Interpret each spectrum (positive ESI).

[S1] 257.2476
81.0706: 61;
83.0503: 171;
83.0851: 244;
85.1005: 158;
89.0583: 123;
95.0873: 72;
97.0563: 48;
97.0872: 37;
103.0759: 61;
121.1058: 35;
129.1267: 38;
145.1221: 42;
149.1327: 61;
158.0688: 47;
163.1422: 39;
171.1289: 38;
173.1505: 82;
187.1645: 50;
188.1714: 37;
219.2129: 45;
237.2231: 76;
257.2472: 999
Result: The ion is C16H33O2+. Eluted at 409 s.

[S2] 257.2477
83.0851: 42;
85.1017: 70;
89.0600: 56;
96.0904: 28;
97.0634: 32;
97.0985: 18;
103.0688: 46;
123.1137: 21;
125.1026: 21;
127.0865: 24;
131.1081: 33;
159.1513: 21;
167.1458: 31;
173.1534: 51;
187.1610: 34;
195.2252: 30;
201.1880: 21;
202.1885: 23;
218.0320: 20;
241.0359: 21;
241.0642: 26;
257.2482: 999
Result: By mass alone: 173.1534 C10H21O2+, 89.0600 C4H9O2+, 83.0851 C6H11+. No confident formula. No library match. Eluted at 410 s.

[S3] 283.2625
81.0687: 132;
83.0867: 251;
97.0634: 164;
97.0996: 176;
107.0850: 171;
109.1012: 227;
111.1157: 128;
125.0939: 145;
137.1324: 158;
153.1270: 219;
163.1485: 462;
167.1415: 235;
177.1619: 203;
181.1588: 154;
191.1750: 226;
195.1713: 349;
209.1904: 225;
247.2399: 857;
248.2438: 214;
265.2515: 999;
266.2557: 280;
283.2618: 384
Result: The ion is C18H35O2+. This scan alone may not settle the call. Confidence 0.98. Eluted at 417 s.
Peak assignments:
- 283.2618: precursor
- 265.2515: C18H33O+ (H2O lost)
- 247.2399: C18H31+ (2 H2O lost)
- 181.1588: C12H21O+ (C6H14O lost)
- 167.1415: C11H19O+ (C7H16O lost)
- 153.1270: C10H17O+ (C8H18O lost)
- 137.1324: C10H17+ (C8H18O2 lost)
- 111.1157: C8H15+ (C10H20O2 lost)
- 109.1012: C8H13+ (C10H22O2 lost)
- 107.0850: C8H11+ (C10H24O2 lost)
- 97.0634: C6H9O+ (C12H26O lost)
- 81.0687: C6H9+

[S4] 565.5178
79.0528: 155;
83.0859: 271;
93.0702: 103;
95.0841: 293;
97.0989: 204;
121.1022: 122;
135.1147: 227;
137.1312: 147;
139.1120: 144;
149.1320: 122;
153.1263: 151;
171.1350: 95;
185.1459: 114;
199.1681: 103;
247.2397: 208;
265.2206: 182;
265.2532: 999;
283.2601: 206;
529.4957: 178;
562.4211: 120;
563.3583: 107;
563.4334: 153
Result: Best ion formula, uncertain: C36H69O4+. Eluted at 417 s.

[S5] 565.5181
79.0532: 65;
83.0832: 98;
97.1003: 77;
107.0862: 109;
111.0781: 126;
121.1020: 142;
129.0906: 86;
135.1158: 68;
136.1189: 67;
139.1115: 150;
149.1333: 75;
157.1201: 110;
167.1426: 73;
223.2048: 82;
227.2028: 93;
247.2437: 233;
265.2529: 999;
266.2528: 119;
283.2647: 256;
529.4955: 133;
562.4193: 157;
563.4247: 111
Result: The ion is C36H69O4+. This scan alone may not settle the call. Eluted at 419 s.

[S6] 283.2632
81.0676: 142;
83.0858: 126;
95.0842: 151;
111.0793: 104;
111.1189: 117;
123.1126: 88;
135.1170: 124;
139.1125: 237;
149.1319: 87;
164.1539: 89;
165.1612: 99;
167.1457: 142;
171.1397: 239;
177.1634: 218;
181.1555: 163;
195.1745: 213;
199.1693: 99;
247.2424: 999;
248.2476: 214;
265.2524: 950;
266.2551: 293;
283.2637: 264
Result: The ion is C18H35O2+. This scan alone may not settle the call. Eluted at 424 s.

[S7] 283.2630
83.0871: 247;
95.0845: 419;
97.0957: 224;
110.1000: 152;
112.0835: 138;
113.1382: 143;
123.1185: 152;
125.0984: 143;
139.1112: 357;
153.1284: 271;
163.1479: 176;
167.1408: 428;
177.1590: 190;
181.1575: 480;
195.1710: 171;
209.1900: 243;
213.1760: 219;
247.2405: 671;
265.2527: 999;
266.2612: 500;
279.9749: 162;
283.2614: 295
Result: The ion is C18H35O2+. Eluted at 424 s.

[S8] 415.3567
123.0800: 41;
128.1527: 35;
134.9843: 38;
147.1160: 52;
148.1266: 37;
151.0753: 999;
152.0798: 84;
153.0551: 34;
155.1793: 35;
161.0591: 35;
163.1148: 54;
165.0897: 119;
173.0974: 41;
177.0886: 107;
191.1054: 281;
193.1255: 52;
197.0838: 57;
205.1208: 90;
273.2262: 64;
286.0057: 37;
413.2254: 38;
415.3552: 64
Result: Best ion formula, uncertain: C28H47O2+. Likely class: Prenol lipids. Confidence 0.87. Eluted at 427 s.
Peak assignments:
- 415.3552: precursor
- 205.1208: C13H17O2+
- 191.1054: C12H15O2+
- 165.0897: C10H13O2+
- 151.0753: C9H11O2+
- 147.1160: C11H15+
- 123.0800: C8H11O+
Ranked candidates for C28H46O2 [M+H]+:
- CC(C)=CCCC(C)CCCC(C)CCCC1(C)CCc2cc(O)c(C)c(C)c2O1 0.28
- CC(C)=CCCC(C)CCCC(C)CCCC1(C)CCc2c(C)c(O)cc(C)c2O1 0.13
- something else 0.59

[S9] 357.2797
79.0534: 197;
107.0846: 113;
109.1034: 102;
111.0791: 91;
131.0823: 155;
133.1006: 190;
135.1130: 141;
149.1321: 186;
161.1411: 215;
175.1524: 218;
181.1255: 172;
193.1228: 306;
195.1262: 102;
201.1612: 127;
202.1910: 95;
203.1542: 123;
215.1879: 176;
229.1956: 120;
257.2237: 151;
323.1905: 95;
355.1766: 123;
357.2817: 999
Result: By mass alone: 149.1321 C11H17+, 133.1006 C10H13+, 107.0846 C8H11+, 79.0534 C6H7+. No confident formula. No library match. Eluted at 444 s.

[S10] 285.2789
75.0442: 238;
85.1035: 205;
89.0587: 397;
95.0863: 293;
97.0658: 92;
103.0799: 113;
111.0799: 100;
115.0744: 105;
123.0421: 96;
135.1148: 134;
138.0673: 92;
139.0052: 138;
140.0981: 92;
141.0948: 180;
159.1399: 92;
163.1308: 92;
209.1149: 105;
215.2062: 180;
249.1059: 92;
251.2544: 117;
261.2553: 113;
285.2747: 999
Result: By mass alone: 89.0587 C4H9O2+, 75.0442 C3H7O2+. No confident formula. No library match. Eluted at 451 s.

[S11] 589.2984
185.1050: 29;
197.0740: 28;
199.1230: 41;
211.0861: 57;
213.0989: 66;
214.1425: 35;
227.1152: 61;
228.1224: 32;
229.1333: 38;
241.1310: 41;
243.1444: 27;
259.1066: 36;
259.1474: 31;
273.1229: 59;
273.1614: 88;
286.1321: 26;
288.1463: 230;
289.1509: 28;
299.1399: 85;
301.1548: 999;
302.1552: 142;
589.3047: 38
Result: Best ion formula, uncertain: C33H41N4O6+. Confidence 0.64. Eluted at 452 s.
Peak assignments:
- 589.3047: precursor
- 301.1548: C20H19N3+•
- 288.1463: C16H20N2O3+•
- 273.1614: C21H21+
- 273.1229: C15H17N2O3+
- 211.0861: C13H11N2O+
- 199.1230: C13H15N2+
Ranked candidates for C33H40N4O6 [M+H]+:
- CC=C1C(=Cc2[nH]c(Cc3[nH]c(C=C4NC(=O)C(CC)=C4C)c(C)c3CCC(=O)O)c(CCC(=O)O)c2C)NC(=O)C1C 0.30
- CCC1=C(C)C(=O)N=C1Cc1[nH]c(Cc2[nH]c(CC3=NC(=O)C(C)=C3CC)c(C)c2CCC(=O)O)c(CCC(=O)O)c1C 0.09
- CCC1=C(C)C(=Cc2[nH]c(Cc3[nH]c(C=C4NC(=O)C(CC)=C4C)c(C)c3CCC(=O)O)c(CCC(=O)O)c2C)NC1=O 0.08
- CCC1=C(C)C(=O)NC1=Cc1[nH]c(Cc2[nH]c(CC3=NC(=O)C(C)=C3CC)c(CCC(=O)O)c2C)c(C)c1CCC(=O)O 0.04
- something else 0.49

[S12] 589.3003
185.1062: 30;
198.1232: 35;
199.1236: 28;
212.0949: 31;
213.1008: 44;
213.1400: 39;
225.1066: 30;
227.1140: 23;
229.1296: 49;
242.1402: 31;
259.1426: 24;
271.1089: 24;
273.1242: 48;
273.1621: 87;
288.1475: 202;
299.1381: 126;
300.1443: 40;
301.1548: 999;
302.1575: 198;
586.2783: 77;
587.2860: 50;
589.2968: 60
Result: Ion C33H41N4O6+, likely [M+H]+ of C33H40N4O6; structure open. Confidence 0.74. Eluted at 452 s.
Peak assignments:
- 589.2968: precursor
- 301.1548: C20H19N3+•
- 299.1381: C17H19N2O3+
- 288.1475: C19H18N3+
- 273.1621: C21H21+
- 213.1008: C13H13N2O+
Ranked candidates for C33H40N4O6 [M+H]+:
- CCC1=C(C)C(=Cc2[nH]c(Cc3[nH]c(C=C4NC(=O)C(CC)=C4C)c(C)c3CCC(=O)O)c(CCC(=O)O)c2C)NC1=O 0.25
- CCC1=C(C)C(=Cc2[nH]c(Cc3[nH]c(C=C4NC(=O)C(C)=C4CC)c(C)c3CCC(=O)O)c(CCC(=O)O)c2C)NC1=O 0.20
- CCC1=C(C)C(=O)N=C1Cc1[nH]c(Cc2[nH]c(CC3=NC(=O)C(C)=C3CC)c(C)c2CCC(=O)O)c(CCC(=O)O)c1C 0.06
- CCC1=C(C)C(=O)NC1=Cc1[nH]c(Cc2[nH]c(CC3=NC(=O)C(C)=C3CC)c(CCC(=O)O)c2C)c(C)c1CCC(=O)O 0.04
- something else 0.45

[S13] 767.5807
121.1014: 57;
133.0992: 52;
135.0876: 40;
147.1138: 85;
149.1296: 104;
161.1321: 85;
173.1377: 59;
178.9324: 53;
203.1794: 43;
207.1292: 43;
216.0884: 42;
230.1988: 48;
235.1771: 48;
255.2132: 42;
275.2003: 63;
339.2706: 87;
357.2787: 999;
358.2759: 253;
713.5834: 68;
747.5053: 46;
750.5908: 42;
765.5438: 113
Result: Ion C48H79O7+, likely [M+H]+ of C48H78O7; structure open. Likely class: Steroids and steroid derivatives. Confidence 0.74. Eluted at 452 s.
Peak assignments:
- 357.2787: C24H37O2+
- 275.2003: C18H27O2+
- 203.1794: C15H23+
- 161.1321: C12H17+
- 121.1014: C9H13+
Ranked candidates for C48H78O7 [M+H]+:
- CC(CCC(=O)OC1CCC2(C)C(C1)CC(O)C1C2CCC2(C)C(C(C)CCC(=O)O)CCC12)C1CCC2C3C(O)CC4CC(O)CCC4(C)C3CCC12C 0.10
- something else 0.90

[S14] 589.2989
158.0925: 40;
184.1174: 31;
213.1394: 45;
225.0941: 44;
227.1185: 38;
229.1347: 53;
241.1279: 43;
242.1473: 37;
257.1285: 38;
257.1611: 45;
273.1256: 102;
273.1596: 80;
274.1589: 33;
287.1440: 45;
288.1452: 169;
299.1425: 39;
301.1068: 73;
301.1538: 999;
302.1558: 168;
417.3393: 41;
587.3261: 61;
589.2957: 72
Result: Ion C33H41N4O6+, likely [M+H]+ of C33H40N4O6; structure open. This scan alone may not settle the call. Confidence 0.74. Eluted at 454 s.
Peak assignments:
- 589.2957: precursor
- 301.1538: C17H21N2O3+
- 288.1452: C16H20N2O3+•
- 273.1596: C16H21N2O2+
- 273.1256: C20H17O+
- 241.1279: C10H17N4O3+
Ranked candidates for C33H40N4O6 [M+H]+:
- CCC1=C(C)C(=Cc2[nH]c(Cc3[nH]c(C=C4NC(=O)C(C)=C4CC)c(C)c3CCC(=O)O)c(CCC(=O)O)c2C)NC1=O 0.24
- C=c1c(CC)c(O)[nH]c1=Cc1[nH]c(Cc2[nH]c(C=c3[nH]c(O)c(C)c3=CC)c(C)c2CCC(=O)O)c(CCC(=O)O)c1C 0.05
- CC=c1c(C)c(O)[nH]c1=Cc1[nH]c(Cc2[nH]c(C=c3[nH]c(O)c(C)c3=CC)c(CCC(=O)O)c2C)c(C)c1CCC(=O)O 0.04
- CCC1=C(C)C(=O)NC1=Cc1[nH]c(Cc2[nH]c(C=C3NC(=O)C(C)=C3CC)c(C)c2CCC(=O)O)c(CCC(=O)O)c1C 0.03
- something else 0.64

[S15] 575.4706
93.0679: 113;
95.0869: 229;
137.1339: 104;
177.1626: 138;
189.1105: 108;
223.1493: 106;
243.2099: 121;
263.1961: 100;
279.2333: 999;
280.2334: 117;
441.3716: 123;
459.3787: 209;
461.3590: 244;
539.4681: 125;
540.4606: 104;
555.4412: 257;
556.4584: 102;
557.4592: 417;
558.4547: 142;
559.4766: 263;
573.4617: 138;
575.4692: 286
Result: Losses from the precursor: H2O to 557.4592. No confident formula. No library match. Eluted at 459 s.

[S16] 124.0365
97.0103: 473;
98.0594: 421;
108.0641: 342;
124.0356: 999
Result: Best ion formula, uncertain: C4H7NNaO2+. This scan alone may not settle the call. Eluted at 465 s.

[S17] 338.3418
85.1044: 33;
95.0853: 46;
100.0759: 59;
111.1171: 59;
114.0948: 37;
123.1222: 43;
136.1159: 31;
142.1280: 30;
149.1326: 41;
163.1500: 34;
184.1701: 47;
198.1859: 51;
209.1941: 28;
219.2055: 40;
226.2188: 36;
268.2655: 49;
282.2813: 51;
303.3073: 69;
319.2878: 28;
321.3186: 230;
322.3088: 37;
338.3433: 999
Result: By mass alone: 111.1171 C8H15+, 100.0759 C5H10NO+, 95.0853 C7H11+. No confident formula. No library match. Eluted at 468 s.

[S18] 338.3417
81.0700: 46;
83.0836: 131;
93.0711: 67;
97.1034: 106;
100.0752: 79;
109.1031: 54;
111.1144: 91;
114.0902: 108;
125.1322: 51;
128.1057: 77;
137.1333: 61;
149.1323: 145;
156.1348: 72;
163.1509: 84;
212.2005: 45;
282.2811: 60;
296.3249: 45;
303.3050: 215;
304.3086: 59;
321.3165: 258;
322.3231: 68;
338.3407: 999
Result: The ion is C22H44NO+. Eluted at 468 s.

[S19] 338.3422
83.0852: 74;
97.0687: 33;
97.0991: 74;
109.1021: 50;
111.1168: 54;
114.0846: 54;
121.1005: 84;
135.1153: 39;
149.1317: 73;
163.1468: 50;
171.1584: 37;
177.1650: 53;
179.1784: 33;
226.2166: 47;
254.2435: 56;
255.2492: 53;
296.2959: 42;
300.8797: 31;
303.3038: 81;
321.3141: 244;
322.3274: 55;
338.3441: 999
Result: Losses from the precursor: NH3 to 321.3141, H2O + NH3 to 303.3038, C3H6 to 296.2959. Formula candidates: C22H44NO+, score 0.64. The first would be C22H43NO as [M+H]+. Under C22H44NO+: main product ions: 321.3141 C22H41O+, 303.3038 C22H39+, 226.2166 C14H28NO+, 179.1784 C13H23+, 163.1468 C12H19+, 149.1317 C11H17+, 135.1153 C10H15+, 121.1005 C9H13+, 111.1168 C8H15+, 83.0852 C6H11+. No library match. Eluted at 470 s.

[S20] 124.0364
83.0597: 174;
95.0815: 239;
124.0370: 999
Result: Best ion formula, uncertain: C4H7NNaO2+. This scan alone may not settle the call. Eluted at 470 s.

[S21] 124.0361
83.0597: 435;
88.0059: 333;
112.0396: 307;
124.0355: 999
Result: Best ion formula, uncertain: C4H7NNaO2+. This scan alone may not settle the call. Eluted at 472 s.

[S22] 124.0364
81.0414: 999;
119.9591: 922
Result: Best ion formula, uncertain: C4H7NNaO2+. This scan alone may not settle the call. Eluted at 472 s.

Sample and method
Organism or sample type: Homo sapiens
MS platform: maXis
Study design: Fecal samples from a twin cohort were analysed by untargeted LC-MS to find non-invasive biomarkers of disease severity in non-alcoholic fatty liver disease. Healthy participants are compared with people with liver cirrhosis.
Clinical group: liver cirrhosis
Method: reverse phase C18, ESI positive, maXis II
Material: feces
Extract: methanol-water (1:1)
Data set: twin study
